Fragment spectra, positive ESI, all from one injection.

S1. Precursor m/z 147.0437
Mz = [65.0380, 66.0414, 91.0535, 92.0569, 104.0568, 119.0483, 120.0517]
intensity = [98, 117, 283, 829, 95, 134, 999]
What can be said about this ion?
Losses from the precursor: CO to 119.0483. Composition C9H7O2+; not identified further. A better scan would help confirm this. Much of the strong signal is not assigned to this ion. tR 2.6 min.

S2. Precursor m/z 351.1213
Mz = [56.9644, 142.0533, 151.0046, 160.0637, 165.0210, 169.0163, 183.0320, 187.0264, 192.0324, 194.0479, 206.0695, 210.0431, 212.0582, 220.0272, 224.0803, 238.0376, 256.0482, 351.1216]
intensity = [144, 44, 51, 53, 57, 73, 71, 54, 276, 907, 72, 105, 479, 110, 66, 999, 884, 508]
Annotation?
Likely metal adduct ion. (p = 0.53). tR 2.8 min.

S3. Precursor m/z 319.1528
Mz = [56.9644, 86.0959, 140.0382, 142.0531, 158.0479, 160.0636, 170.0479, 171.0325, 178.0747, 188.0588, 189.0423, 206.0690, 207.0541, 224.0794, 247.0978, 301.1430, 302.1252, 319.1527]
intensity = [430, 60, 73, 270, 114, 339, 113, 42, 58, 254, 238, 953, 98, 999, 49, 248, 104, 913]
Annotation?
Likely calcium adduct ion: CaC13H26N3O2Na+. (p = 0.53). tR 2.8 min.

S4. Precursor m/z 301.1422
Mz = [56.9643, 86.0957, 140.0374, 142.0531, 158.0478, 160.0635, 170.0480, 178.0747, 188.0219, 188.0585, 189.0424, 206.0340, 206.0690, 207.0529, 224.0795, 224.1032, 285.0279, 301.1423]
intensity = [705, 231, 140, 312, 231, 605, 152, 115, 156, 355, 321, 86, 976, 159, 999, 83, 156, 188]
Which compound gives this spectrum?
Likely calcium adduct ion: CaC12H25N2O4+. (p = 0.64). tR 2.8 min.

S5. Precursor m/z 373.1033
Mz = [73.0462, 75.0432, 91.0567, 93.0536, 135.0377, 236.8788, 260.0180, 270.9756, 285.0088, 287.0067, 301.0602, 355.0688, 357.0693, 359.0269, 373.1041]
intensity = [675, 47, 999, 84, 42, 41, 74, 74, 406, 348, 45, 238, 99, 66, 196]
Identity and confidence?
Likely siloxane background ion. (p = 0.95). tR 2.8 min.

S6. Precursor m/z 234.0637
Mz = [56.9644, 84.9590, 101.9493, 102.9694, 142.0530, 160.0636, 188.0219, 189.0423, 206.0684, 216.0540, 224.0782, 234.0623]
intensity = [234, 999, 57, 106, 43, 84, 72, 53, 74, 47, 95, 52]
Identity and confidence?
Likely calcium adduct ion: CaC7H16NO5+. (p = 0.84). tR 2.8 min.

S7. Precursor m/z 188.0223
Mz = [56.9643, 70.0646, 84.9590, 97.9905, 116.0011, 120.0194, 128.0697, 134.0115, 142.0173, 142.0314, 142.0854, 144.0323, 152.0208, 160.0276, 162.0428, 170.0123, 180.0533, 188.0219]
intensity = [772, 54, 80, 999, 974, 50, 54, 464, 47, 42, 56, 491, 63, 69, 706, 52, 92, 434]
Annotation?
Losses from the precursor: CO2 to 144.0323. No confident formula. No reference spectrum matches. tR 2.8 min.

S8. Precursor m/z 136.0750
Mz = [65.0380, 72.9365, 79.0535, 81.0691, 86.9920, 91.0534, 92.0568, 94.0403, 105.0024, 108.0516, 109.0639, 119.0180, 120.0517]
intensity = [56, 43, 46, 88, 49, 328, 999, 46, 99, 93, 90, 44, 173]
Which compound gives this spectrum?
Losses from the precursor: CH3NO to 91.0534. Composition C8H10NO+; not identified further. Possibly formed in the source. Much of the strong signal is not assigned to this ion. tR 2.9 min.

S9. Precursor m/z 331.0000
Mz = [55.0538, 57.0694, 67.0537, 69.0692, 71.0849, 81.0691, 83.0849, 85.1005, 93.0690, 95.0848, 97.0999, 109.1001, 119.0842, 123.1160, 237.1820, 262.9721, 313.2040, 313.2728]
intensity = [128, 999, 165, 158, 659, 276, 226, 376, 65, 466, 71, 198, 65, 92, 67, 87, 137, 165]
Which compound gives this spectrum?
Small ions: 95.0848 C7H11+, 85.1005 C6H13+, 81.0691 C6H9+, 71.0849 C5H11+, 57.0694 C4H9+. No confident formula. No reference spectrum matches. tR 2.9 min.

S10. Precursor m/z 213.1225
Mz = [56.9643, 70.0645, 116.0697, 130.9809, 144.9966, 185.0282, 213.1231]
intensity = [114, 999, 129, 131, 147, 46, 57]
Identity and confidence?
C10H17N2O3+; most likely C10H16N2O3 as [M+H]+. No structure assigned. Likely class: Carboxylic acids and derivatives. (p = 0.88). tR 3.4 min.
Chance of each structure for C10H16N2O3 [M+H]+: Pro-Pro, O=C(O)C1CCCN1C(=O)C1CCCN1 0.19; something else 0.81

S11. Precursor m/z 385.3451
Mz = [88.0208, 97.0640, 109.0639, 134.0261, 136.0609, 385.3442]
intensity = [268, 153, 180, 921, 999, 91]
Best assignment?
Small ions: 136.0609 C5H6N5+, 109.0639 C7H9O+, 97.0640 C6H9O+. Commonly read as 136.0609 (protonated adenine), though other structures fit. No confident formula. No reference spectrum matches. tR 3.7 min.

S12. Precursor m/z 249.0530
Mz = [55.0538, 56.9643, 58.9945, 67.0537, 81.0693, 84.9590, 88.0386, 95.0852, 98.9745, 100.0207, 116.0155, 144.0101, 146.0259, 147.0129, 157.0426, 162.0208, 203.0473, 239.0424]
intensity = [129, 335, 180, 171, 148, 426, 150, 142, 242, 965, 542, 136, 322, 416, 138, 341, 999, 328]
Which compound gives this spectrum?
Losses from the precursor: CH2O2 to 203.0473. C8H13N2O5S+; most likely C8H12N2O5S as [M+H]+. No structure assigned. Likely class: Carboxylic acids and derivatives. (p = 0.90). tR 3.7 min.
Chance of each structure for C8H12N2O5S [M+H]+: CC1(C(=O)O)NC(C(=O)NCC(=O)O)CS1 (in silico) 0.17; O=C(O)CNC(=O)C1CSCC(C(=O)O)N1 (in silico) 0.03; something else 0.80

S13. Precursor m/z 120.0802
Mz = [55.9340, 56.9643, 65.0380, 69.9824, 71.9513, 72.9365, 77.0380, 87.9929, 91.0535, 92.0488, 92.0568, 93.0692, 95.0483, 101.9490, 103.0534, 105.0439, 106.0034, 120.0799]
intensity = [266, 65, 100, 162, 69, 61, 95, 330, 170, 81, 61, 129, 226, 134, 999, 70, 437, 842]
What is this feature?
Losses from the precursor: NH3 to 103.0534, HCN to 93.0692. Composition C8H10N+; not identified further. tR 3.9 min.

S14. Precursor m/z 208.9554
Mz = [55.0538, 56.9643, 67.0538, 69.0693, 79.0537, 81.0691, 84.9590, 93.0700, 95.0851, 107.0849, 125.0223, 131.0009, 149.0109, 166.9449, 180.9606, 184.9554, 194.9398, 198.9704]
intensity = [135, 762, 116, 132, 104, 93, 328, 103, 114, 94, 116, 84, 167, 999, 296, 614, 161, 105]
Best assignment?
Losses from the precursor: CO to 180.9606, C2H2O to 166.9449. No confident formula. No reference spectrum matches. tR 4.0 min.

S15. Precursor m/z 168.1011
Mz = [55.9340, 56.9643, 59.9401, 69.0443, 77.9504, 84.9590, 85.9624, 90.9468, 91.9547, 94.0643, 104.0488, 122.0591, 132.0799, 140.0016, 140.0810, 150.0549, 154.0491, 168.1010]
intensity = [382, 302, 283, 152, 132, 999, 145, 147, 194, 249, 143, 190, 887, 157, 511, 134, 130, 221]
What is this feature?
Losses from the precursor: 2 H2O to 132.0799, C2H6O to 122.0591. Ion formula probably C9H14NO2+. Much of the strong signal is not assigned to this ion. tR 4.3 min.

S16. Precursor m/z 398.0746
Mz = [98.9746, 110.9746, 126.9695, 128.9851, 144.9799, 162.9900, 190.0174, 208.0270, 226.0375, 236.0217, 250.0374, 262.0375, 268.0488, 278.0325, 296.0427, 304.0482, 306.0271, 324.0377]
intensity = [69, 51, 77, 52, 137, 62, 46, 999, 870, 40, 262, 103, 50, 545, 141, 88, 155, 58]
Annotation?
Tentative formulas, best first: C13H22NO9P2+ 0.26. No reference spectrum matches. tR 4.4 min.

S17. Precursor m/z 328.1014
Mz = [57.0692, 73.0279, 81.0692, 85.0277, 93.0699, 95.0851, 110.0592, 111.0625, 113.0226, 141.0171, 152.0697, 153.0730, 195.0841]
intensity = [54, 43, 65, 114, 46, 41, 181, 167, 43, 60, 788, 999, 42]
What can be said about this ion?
Losses from the precursor: C6H8O6 to 152.0697. [M+H]+ of C14H17NO8; probably Acetaminophen glucuronide, CC(=O)Nc1ccc(OC2OC(C(=O)O)C(O)C(O)C2O)cc1 or a near isomer. Much of the strong signal is not assigned to this ion. tR 4.4 min.

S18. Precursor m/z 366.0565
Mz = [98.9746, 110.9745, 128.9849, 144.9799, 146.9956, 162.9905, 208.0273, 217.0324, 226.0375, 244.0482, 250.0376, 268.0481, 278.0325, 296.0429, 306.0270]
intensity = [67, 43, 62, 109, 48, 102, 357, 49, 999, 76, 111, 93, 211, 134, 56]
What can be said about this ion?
[M+K]+ of C14H17NO8; probably Acetaminophen glucuronide, CC(=O)Nc1ccc(OC2OC(C(=O)O)C(O)C(O)C2O)cc1 or a near isomer. Another ion of the same compound would help confirm this. (p = 0.79). tR 4.4 min.

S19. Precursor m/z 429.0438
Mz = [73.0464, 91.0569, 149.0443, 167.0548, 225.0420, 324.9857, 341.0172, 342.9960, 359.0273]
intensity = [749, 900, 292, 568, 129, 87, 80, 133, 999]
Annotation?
Likely siloxane background ion. (p = 0.95). tR 4.6 min.

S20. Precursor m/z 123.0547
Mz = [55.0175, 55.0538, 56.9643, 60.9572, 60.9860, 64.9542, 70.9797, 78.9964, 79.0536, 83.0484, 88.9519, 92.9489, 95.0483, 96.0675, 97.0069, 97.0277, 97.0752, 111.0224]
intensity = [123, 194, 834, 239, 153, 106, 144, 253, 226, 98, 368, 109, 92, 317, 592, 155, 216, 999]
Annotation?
Composition C6H7N2O+; not identified further. A better scan would help confirm this. Much of the strong signal is not assigned to this ion. tR 4.7 min.

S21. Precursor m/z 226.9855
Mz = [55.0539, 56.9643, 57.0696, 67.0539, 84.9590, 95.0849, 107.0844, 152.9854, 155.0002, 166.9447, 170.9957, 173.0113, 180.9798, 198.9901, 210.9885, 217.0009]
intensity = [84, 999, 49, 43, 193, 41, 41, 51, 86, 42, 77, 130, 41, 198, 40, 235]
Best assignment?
Likely calcium adduct ion: CaC7H7O6+. (p = 0.53). tR 5.0 min.

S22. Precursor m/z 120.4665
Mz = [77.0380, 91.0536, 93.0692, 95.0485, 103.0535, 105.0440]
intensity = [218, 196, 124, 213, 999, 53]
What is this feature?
No confident formula. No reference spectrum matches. tR 5.0 min.

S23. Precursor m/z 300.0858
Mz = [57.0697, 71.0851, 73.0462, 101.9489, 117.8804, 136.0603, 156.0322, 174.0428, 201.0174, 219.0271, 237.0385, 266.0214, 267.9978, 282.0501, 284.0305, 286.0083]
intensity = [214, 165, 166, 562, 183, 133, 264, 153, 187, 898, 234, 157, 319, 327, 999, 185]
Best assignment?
Small ions: 136.0603 C5H6N5+, 71.0851 C5H11+, 57.0697 C4H9+. No confident formula. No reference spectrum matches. tR 5.1 min.

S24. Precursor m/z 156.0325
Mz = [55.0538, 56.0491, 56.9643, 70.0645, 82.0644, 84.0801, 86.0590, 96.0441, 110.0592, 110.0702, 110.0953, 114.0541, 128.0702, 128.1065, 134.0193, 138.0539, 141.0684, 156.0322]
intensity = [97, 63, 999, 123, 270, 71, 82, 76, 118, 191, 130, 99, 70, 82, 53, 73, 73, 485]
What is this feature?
Small ions: 110.0592 C6H8NO+, 82.0644 C5H8N+. No confident formula. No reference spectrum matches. tR 5.1 min.

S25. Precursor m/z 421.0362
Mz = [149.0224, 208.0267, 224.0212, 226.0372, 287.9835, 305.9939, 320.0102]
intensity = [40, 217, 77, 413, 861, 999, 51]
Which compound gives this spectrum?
Tentative formulas, best first: C22H11ClFN2O4+ 0.90. The first would be C22H10ClFN2O4 as [M+H]+. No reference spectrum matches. tR 5.1 min.

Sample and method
Sample origin: Homo sapiens
MS platform: Orbitrap Fusion Lumos
Run details: group: suite 2 material B; extract: cold ethanol protein precipitation; method: C18 HSS T3, positive mode; material: plasma (NIST RM 8231 suite)
Project: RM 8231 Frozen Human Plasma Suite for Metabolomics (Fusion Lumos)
